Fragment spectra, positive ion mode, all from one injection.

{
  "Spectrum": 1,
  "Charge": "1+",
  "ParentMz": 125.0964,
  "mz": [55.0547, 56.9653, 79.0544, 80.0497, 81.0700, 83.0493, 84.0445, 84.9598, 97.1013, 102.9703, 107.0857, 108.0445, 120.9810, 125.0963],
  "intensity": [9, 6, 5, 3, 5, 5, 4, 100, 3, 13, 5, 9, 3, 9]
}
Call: Likely formula C8H12O ([M+H]+, ion C8H13O+). Much of the strong signal is not assigned to this ion. Retention 2.7 min.

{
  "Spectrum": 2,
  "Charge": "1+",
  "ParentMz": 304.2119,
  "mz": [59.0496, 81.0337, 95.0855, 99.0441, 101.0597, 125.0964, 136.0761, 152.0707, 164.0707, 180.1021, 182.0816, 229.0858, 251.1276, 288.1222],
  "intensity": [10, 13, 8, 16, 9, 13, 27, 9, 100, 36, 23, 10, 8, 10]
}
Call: Best ion formula, uncertain: C15H30NO5+. This scan alone may not settle the call. Confidence 0.77. Retention 2.7 min.
Assigned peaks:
- 164.0707: C9H10NO2+
- 152.0707: C8H10NO2+
- 125.0964: C8H13O+
- 101.0597: C5H9O2+
- 99.0441: C5H7O2+
- 95.0855: C7H11+
- 81.0337: C5H5O+
- 59.0496: C3H7O+

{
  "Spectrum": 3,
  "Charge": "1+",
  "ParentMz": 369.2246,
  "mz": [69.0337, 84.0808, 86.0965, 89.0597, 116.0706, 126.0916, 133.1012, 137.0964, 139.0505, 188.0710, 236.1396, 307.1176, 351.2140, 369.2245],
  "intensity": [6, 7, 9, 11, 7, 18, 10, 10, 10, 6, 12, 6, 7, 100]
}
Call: Losses from the precursor: H2O to 351.2140. Tentative formulas, best first: C16H29N6O4+, score 0.88. If right, neutral C16H28N6O4, [M+H]+. Assuming C16H29N6O4+: main product ions: 351.2140 C16H27N6O3+, 236.1396 C12H18N3O2+, 188.0710 C11H10NO2+, 139.0505 C6H7N2O2+, 137.0964 C9H13O+, 133.1012 C10H13+, 126.0916 C7H12NO+, 116.0706 C5H10NO2+, 86.0965 C5H12N+, 84.0808 C5H10N+, 69.0337 C4H5O+. Retention 2.8 min.

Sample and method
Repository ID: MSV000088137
